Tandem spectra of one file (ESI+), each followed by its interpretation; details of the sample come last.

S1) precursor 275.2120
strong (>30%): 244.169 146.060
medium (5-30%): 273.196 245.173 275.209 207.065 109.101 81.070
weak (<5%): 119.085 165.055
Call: Ion formula probably C17H27N2O+. Estimated probability 0.55. RT = 6.0 min.
Peak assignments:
  81.070 = C6H9+ (loss of C11H18N2O)
  109.101 = C8H13+ (loss of C9H14N2O)
  119.085 = C9H11+ (loss of C8H16N2O)
  146.060 = C9H8NO+ (loss of C8H19N)
  244.169 = C16H22NO+ (loss of CH5N)
  275.209 = C17H27N2O+ precursor
Possible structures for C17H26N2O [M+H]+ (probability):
  alpha-Obscurine, CC1CC2CC3=C(CCC(O)=N3)C3(C1)C2CCCN3C (0.21)
  CNC(C)c1ccc(N2CCC3CCCCC32)cc1O (0.04)
  none of these (0.75)

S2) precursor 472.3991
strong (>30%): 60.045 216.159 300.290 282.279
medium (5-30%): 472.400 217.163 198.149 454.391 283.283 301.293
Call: Tentatively the lipid Cer 27:1;O4 (C27H53NO5, [M+H]+). Estimated probability 0.68. RT = 6.0 min.
Peak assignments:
  60.045 = C2H6NO+
  198.149 = C11H20NO2+
  216.159 = C11H22NO3+
  282.279 = C18H36NO+ (loss of C9H18O4)
  300.290 = C18H38NO2+ (loss of C9H16O3)
  454.391 = C27H52NO4+ (loss of H2O)
  472.400 = C27H54NO5+ precursor

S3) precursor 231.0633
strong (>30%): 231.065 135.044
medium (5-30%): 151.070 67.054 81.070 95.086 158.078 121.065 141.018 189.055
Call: Ion formula probably C13H11O4+. Estimated probability 0.83. RT = 6.1 min.
Peak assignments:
  67.054 = C5H7+ (loss of C8H4O4)
  135.044 = C8H7O2+ (loss of C5H4O2)
  141.018 = C6H5O4+ (loss of C7H6)
  189.055 = C11H9O3+ (loss of C2H2O)
  231.065 = C13H11O4+ precursor

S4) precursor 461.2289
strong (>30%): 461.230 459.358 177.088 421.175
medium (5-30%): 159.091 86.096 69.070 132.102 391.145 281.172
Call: Low-mass fragments fit 159.091 C10H11N2+, 132.102 C6H14NO2+, 86.096 C5H12N+, 69.070 C5H9+. Commonly read as 159.091 (tryptophan immonium), though other structures fit. RT = 6.1 min

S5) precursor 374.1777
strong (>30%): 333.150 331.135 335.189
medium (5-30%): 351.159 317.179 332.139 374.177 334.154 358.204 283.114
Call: Reads as metal adduct ion. Estimated probability 0.58. RT = 6.1 min

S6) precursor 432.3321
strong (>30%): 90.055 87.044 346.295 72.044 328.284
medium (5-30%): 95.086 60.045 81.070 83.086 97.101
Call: Ion formula probably C23H46NO6+. Estimated probability 0.69. RT = 6.3 min.
Peak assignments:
  60.045 = C2H6NO+
  72.044 = C3H6NO+
  81.070 = C6H9+
  83.086 = C6H11+
  87.044 = C4H7O2+
  90.055 = C3H8NO2+
  95.086 = C7H11+
  97.101 = C7H13+
  328.284 = C19H38NO3+ (loss of C4H8O3)
  346.295 = C19H40NO4+ (loss of C4H6O2)

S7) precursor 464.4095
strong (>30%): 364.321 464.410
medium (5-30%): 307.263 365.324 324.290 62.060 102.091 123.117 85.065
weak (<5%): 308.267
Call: Likely formula C29H53NO3 ([M+H]+, ion C29H54NO3+). Likely class: Fatty Acyls. Estimated probability 0.81. RT = 6.3 min.
Peak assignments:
  62.060 = C2H8NO+
  85.065 = C5H9O+
  102.091 = C5H12NO+
  123.117 = C9H15+
  307.263 = C20H35O2+ (loss of C9H19NO)
  324.290 = C20H38NO2+ (loss of C9H16O)
  364.321 = C23H42NO2+ (loss of C6H12O)
  464.410 = C29H54NO3+ precursor
Possible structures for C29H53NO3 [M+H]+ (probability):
  CCCCCC=CCC=CCCCCCCCC(=O)OCCN1C(C)(C)CC(O)CC1(C)C (in silico) (0.20)
  none of these (0.80)

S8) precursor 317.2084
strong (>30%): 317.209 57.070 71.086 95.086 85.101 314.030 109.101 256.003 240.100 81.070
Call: Low-mass fragments fit 109.101 C8H13+, 95.086 C7H11+, 85.101 C6H13+, 81.070 C6H9+, 71.086 C5H11+, 57.070 C4H9+. RT = 6.3 min

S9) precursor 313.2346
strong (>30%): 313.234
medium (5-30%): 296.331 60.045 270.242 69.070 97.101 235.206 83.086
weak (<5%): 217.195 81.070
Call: Low-mass fragments fit 97.101 C7H13+, 83.086 C6H11+, 81.070 C6H9+, 69.070 C5H9+, 60.045 C2H6NO+. RT = 6.3 min

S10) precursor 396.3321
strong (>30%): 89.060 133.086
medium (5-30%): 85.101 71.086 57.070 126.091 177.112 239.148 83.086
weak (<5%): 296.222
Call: Tentatively 2-[2-[2-[2-(2-decoxyethoxy)ethoxy]ethoxy]ethoxy]ethanol, CCCCCCCCCCOCCOCCOCCOCCOCCO or a related isomer (C20H42O6, [M+NH4]+). Likely class: Organooxygen compounds. Estimated probability 0.51. RT = 6.3 min.
Peak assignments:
  57.070 = C4H9+
  71.086 = C5H11+
  83.086 = C6H11+
  85.101 = C6H13+
  89.060 = C4H9O2+
  133.086 = C6H13O3+
  177.112 = C8H17O4+
Possible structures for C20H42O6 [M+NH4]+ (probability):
  2-[2-[2-[2-(2-decoxyethoxy)ethoxy]ethoxy]ethoxy]ethanol, CCCCCCCCCCOCCOCCOCCOCCOCCO (0.51)
  CCCCC(C)CCCCOCCOCCOCCOCCOCCO (0.06)
  CCCCCCC(C)CCOCCOCCOCCOCCOCCO (0.05)
  CC(C)CCCCCCCOCCOCCOCCOCCOCCO (0.04)
  CCCCCC(C)CCCOCCOCCOCCOCCOCCO (0.04)
  none of these (0.30)

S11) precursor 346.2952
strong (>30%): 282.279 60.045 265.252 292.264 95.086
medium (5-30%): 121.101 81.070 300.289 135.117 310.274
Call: Tentatively N-[(2S,3S,4R)-1,3,4-trihydroxyoctadecan-2-yl]formamide, CCCCCCCCCCCCCCC(O)C(O)C(CO)NC=O or a related isomer (C19H39NO4, [M+H]+). Estimated probability 0.50. RT = 6.4 min.
Peak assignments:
  60.045 = C2H6NO+
  81.070 = C6H9+
  95.086 = C7H11+
  121.101 = C9H13+
  135.117 = C10H15+
  265.252 = C18H33O+ (loss of CH7NO3)
  282.279 = C18H36NO+ (loss of CH2O2 + H2O)
  292.264 = C19H34NO+ (loss of 3 H2O)
  300.289 = C18H38NO2+ (loss of CH2O2)
  310.274 = C19H36NO2+ (loss of 2 H2O)
Possible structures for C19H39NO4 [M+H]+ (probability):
  N-[(2S,3S,4R)-1,3,4-trihydroxyoctadecan-2-yl]formamide, CCCCCCCCCCCCCCC(O)C(O)C(CO)NC=O (0.11)
  none of these (0.89)

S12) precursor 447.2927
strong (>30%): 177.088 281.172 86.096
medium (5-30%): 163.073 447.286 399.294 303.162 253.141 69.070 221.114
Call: Low-mass fragments fit 86.096 C5H12N+, 69.070 C5H9+. RT = 6.5 min

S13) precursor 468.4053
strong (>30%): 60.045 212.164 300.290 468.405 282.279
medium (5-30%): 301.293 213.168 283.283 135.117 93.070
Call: Probably Cer 28:2;O3, C28H53NO4, as [M+H]+. Estimated probability 0.79. RT = 6.5 min.
Peak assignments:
  60.045 = C2H6NO+
  93.070 = C7H9+
  135.117 = C10H15+
  212.164 = C12H22NO2+
  282.279 = C18H36NO+ (loss of C10H18O3)
  300.290 = C18H38NO2+ (loss of C10H16O2)
  468.405 = C28H54NO4+ precursor

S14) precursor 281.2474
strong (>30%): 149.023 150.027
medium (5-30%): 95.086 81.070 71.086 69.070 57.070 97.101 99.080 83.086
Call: Ion formula C18H33O2+; adduct and structure open. Likely class: Fatty Acyls. Estimated probability 0.99. RT = 6.6 min.
Peak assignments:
  57.070 = C4H9+
  69.070 = C5H9+
  71.086 = C5H11+
  81.070 = C6H9+
  83.086 = C6H11+ (loss of C12H22O2)
  95.086 = C7H11+ (loss of C11H22O2)
  97.101 = C7H13+ (loss of C11H20O2)
  99.080 = C6H11O+ (loss of C12H22O)

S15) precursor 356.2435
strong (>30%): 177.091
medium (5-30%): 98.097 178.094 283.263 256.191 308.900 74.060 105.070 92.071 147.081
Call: Likely Piperonyl butoxide, CCCCOCCOCCOCc1cc2c(cc1CCC)OCO2 (C19H30O5, [M+NH4]+). Estimated probability 0.82. RT = 6.6 min.
Peak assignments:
  105.070 = C8H9+
  147.081 = C10H11O+
  177.091 = C11H13O2+ (loss of C8H21NO3)
  256.191 = C14H26NO3+ (loss of C5H8O2)
Possible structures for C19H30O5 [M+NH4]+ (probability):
  Piperonyl butoxide, CCCCOCCOCCOCc1cc2c(cc1CCC)OCO2 (0.82)
  CCCCOC(COCCO)Cc1cc2c(cc1CCC)OCO2 (0.04)
  none of these (0.14)

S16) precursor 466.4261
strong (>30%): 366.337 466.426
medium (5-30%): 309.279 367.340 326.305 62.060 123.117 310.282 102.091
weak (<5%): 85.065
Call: Likely formula C29H55NO3 ([M+H]+, ion C29H56NO3+). Likely class: Fatty Acyls. Estimated probability 0.87. RT = 6.6 min.
Peak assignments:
  62.060 = C2H8NO+
  85.065 = C5H9O+
  102.091 = C5H12NO+
  123.117 = C9H15+
  309.279 = C20H37O2+ (loss of C9H19NO)
  326.305 = C20H40NO2+ (loss of C9H16O)
  366.337 = C23H44NO2+ (loss of C6H12O)
  466.426 = C29H56NO3+ precursor
Possible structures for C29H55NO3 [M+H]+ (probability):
  CCCCCCCCC=CCCCCCCCC(=O)OCCN1C(C)(C)CC(O)CC1(C)C (in silico) (0.19)
  none of these (0.81)

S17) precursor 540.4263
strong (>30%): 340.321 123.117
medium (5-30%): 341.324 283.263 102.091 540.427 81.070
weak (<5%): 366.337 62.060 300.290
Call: Likely formula C31H57NO6 ([M+H]+, ion C31H58NO6+). Likely class: Fatty Acyls. Estimated probability 0.81. RT = 6.6 min.
Peak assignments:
  81.070 = C6H9+
  102.091 = C5H12NO+
  123.117 = C9H15+
  283.263 = C18H35O2+
  340.321 = C21H42NO2+
  366.337 = C23H44NO2+ (loss of C8H14O4)
  540.427 = C31H58NO6+ precursor
Possible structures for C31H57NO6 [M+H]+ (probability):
  CCCCCCCCCCCCCCCC(=O)OCCN1C(C)(C)CC(OC(=O)CCC(=O)O)CC1(C)C (in silico) (0.23)
  none of these (0.77)

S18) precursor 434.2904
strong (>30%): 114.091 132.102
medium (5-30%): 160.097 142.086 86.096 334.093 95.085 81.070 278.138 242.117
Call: Ion formula probably C25H40NO5+. Estimated probability 0.81. RT = 6.7 min.
Peak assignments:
  81.070 = C6H9+
  86.096 = C5H12N+
  95.085 = C7H11+
  114.091 = C6H12NO+
  132.102 = C6H14NO2+
  142.086 = C7H12NO2+
  160.097 = C7H14NO3+
  278.138 = C15H20NO4+ (loss of C10H20O)

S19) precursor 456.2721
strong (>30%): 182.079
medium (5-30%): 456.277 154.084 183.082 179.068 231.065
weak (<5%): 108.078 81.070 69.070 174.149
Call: Ion formula probably C25H39NNaO5+. Estimated probability 0.55. RT = 6.7 min.
Peak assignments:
  69.070 = C5H9+
  81.070 = C6H9+
  108.078 = C5H11NNa+
  154.084 = C6H13NNaO2+
  174.149 = C9H20NO2+
  179.068 = C8H12NaO3+
  182.079 = C7H13NNaO3+
  231.065 = C13H11O4+
  456.277 = C25H39NNaO5+ precursor

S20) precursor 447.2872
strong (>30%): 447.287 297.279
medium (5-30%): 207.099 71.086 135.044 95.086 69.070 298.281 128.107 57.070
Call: Low-mass fragments fit 128.107 C7H14NO+, 95.086 C7H11+, 71.086 C5H11+, 69.070 C5H9+, 57.070 C4H9+. RT = 6.7 min

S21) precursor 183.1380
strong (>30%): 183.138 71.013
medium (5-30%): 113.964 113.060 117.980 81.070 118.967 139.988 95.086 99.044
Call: Ion formula probably C11H19O2+. The call may need more than this one scan. RT = 6.7 min

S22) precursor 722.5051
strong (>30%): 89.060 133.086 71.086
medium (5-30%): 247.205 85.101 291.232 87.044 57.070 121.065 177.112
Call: Tentatively CCCCCCCCCc1ccc(OCCOCCOCCOCCOCCOCCOCCOCCOCCOCCOCCO)cc1 or a related isomer (C37H68O12, [M+NH4]+). Likely class: Phenol ethers. Estimated probability 0.53. RT = 6.8 min.
Peak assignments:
  57.070 = C4H9+
  71.086 = C5H11+
  85.101 = C6H13+
  87.044 = C4H7O2+
  89.060 = C4H9O2+
  121.065 = C8H9O+
  133.086 = C6H13O3+
  177.112 = C8H17O4+
  247.205 = C17H27O+
  291.232 = C19H31O2+
Possible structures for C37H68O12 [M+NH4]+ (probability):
  CCCCCCCCCc1ccc(OCCOCCOCCOCCOCCOCCOCCOCCOCCOCCOCCO)cc1 (0.37)
  CCCCCCC(C)(C)c1ccc(OCCOCCOCCOCCOCCOCCOCCOCCOCCOCCOCCO)cc1 (0.11)
  CCC(C)CCC(CC)c1ccc(OCCOCCOCCOCCOCCOCCOCCOCCOCCOCCOCCO)cc1 (0.06)
  none of these (0.46)

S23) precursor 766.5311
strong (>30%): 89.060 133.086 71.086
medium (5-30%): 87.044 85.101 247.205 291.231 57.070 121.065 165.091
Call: Tentatively CCCCCCCCCc1ccc(OCCOCCOCCOCCOCCOCCOCCOCCOCCOCCOCCOCCO)cc1 or a related isomer (C39H72O13, [M+NH4]+). Likely class: Phenol ethers. Estimated probability 0.53. RT = 6.8 min.
Peak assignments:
  57.070 = C4H9+
  71.086 = C5H11+
  85.101 = C6H13+
  87.044 = C4H7O2+
  89.060 = C4H9O2+
  121.065 = C8H9O+
  133.086 = C6H13O3+
  165.091 = C10H13O2+
  247.205 = C17H27O+
  291.231 = C19H31O2+
Possible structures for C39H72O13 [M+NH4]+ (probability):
  CCCCCCCCCc1ccc(OCCOCCOCCOCCOCCOCCOCCOCCOCCOCCOCCOCCO)cc1 (0.34)
  CCCCCCC(C)(C)c1ccc(OCCOCCOCCOCCOCCOCCOCCOCCOCCOCCOCCOCCO)cc1 (0.10)
  CCC(C)CCC(CC)c1ccc(OCCOCCOCCOCCOCCOCCOCCOCCOCCOCCOCCOCCO)cc1 (0.06)
  CCCCC(CCCC)c1ccc(OCCOCCOCCOCCOCCOCCOCCOCCOCCOCCOCCOCCO)cc1 (0.03)
  none of these (0.47)

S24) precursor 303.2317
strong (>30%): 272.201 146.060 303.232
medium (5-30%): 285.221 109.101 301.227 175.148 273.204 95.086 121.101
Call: Ion formula C20H31O2+; adduct and structure open. RT = 6.8 min

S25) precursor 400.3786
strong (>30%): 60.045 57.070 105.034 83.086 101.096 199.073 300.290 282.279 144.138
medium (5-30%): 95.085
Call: Ion formula probably C24H50NO3+. Estimated probability 0.80. RT = 6.8 min.
Peak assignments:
  57.070 = C4H9+
  83.086 = C6H11+
  95.085 = C7H11+
  101.096 = C6H13O+
  282.279 = C18H36NO+ (loss of C6H14O2)
  300.290 = C18H38NO2+ (loss of C6H12O)

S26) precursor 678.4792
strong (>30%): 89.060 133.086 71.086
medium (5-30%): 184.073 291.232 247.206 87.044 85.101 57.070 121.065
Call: Tentatively CC(C)CCCCCCc1ccc(OCCOCCOCCOCCOCCOCCOCCOCCOCCOCCO)cc1 or a related isomer (C35H64O11, [M+NH4]+). Likely class: Phenol ethers. Estimated probability 0.52. RT = 6.9 min.
Peak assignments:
  57.070 = C4H9+
  71.086 = C5H11+
  85.101 = C6H13+
  87.044 = C4H7O2+
  89.060 = C4H9O2+
  121.065 = C8H9O+
  133.086 = C6H13O3+
  184.073 = C9H12O4+•
  247.206 = C17H27O+
  291.232 = C19H31O2+
Possible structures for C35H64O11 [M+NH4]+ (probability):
  CCCCCCCCCc1ccc(OCCOCCOCCOCCOCCOCCOCCOCCOCCOCCO)cc1 (0.29)
  CCCCCCC(C)(C)c1ccc(OCCOCCOCCOCCOCCOCCOCCOCCOCCOCCO)cc1 (0.14)
  CC(C)C(C)CC(C)(C)c1ccc(OCCOCCOCCOCCOCCOCCOCCOCCOCCOCCO)cc1 (0.06)
  CC(C)CCCCCCc1ccc(OCCOCCOCCOCCOCCOCCOCCOCCOCCOCCO)cc1 (0.03)
  none of these (0.48)

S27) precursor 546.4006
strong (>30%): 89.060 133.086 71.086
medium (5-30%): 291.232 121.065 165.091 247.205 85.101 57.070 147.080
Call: Tentatively CCCCCCCCCc1ccc(OCCOCCOCCOCCOCCOCCOCCO)cc1 or a related isomer (C29H52O8, [M+NH4]+). Likely class: Benzene and substituted derivatives. Estimated probability 0.52. RT = 6.9 min.
Peak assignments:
  57.070 = C4H9+
  71.086 = C5H11+
  85.101 = C6H13+
  121.065 = C8H9O+
  147.080 = C10H11O+
  165.091 = C10H13O2+
  247.205 = C17H27O+
  291.232 = C19H31O2+
Possible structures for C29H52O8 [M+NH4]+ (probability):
  CCCCCCCCCc1ccc(OCCOCCOCCOCCOCCOCCOCCO)cc1 (0.22)
  CCCCCCC(C)(C)c1ccc(OCCOCCOCCOCCOCCOCCOCCO)cc1 (0.18)
  none of these (0.60)

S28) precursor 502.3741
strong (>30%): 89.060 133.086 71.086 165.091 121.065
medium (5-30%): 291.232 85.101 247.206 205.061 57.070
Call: Tentatively CCCCCCCCCc1ccc(OCCOCCOCCOCCOCCOCCO)cc1 or a related isomer (C27H48O7, [M+NH4]+). Likely class: Benzene and substituted derivatives. Estimated probability 0.51. RT = 6.9 min.
Peak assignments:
  57.070 = C4H9+
  71.086 = C5H11+
  85.101 = C6H13+
  121.065 = C8H9O+
  165.091 = C10H13O2+
  247.206 = C17H27O+
Possible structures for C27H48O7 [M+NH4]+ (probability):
  CCCCCCC(C)(C)c1ccc(OCCOCCOCCOCCOCCOCCO)cc1 (0.21)
  CCCCCCCCCc1ccc(OCCOCCOCCOCCOCCOCCO)cc1 (0.14)
  none of these (0.65)

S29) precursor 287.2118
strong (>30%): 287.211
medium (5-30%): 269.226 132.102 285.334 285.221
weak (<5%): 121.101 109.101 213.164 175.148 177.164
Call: Low-mass fragments fit 121.101 C9H13+, 109.101 C8H13+. RT = 6.9 min

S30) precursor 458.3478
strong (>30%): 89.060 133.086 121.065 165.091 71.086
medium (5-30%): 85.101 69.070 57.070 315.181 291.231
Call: Tentatively CCCCCCCCCc1ccc(OCCOCCOCCOCCOCCO)cc1 or a related isomer (C25H44O6, [M+NH4]+). Likely class: Benzene and substituted derivatives. Estimated probability 0.51. RT = 6.9 min.
Peak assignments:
  57.070 = C4H9+
  69.070 = C5H9+
  71.086 = C5H11+
  85.101 = C6H13+
  121.065 = C8H9O+
  165.091 = C10H13O2+
  315.181 = C16H27O6+ (loss of C9H21N)
Possible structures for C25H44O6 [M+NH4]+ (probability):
  CCCCCCC(C)(C)c1ccc(OCCOCCOCCOCCOCCO)cc1 (0.28)
  CCCCCCCCCc1ccc(OCCOCCOCCOCCOCCO)cc1 (0.14)
  none of these (0.58)

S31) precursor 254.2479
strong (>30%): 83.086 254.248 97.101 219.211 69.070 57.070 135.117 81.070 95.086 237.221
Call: Likely formula C16H31NO ([M+H]+, ion C16H32NO+). Likely class: Fatty Acyls. Estimated probability 0.75. RT = 6.9 min.
Peak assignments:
  57.070 = C4H9+ (loss of C12H23NO)
  69.070 = C5H9+ (loss of C11H23NO)
  81.070 = C6H9+ (loss of C10H23NO)
  83.086 = C6H11+ (loss of C10H21NO)
  95.086 = C7H11+ (loss of C9H21NO)
  97.101 = C7H13+ (loss of C9H19NO)
  135.117 = C10H15+ (loss of C6H17NO)
  219.211 = C16H27+ (loss of H2O + NH3)
  237.221 = C16H29O+ (loss of NH3)
  254.248 = C16H32NO+ precursor

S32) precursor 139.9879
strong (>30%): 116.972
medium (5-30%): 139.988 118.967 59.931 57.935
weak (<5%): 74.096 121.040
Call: Reads as inorganic or metal-containing ion. Estimated probability 0.80. RT = 7.1 min

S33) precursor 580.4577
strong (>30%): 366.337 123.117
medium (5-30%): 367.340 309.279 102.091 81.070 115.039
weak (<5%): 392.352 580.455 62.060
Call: Ion formula probably C34H62NO6+. Estimated probability 0.88. RT = 7.1 min.
Peak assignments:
  81.070 = C6H9+
  102.091 = C5H12NO+
  115.039 = C5H7O3+
  123.117 = C9H15+
  309.279 = C20H37O2+
  366.337 = C23H44NO2+
  392.352 = C25H46NO2+ (loss of C9H16O4)
  580.455 = C34H62NO6+ precursor

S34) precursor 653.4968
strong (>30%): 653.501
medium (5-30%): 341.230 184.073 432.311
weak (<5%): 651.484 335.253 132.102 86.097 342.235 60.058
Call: Low-mass fragments fit 132.102 C6H14NO2+, 86.097 C5H12N+. RT = 7.1 min

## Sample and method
Listed for the study as a whole: Alternaria sp. CIGOM4, Penicillium echinulatum CONTIG4, Biatriospora sp. CIGOM2, Penicillium sp. CIGOM10
Mass spectrometer: Q Exactive Plus
This injection: material: rice culture organic extract
Title: CIGOM SELECTED 15 g 20210726 MASSIVE
Tags: marine fungi, deep-sea sediments, metabolomics
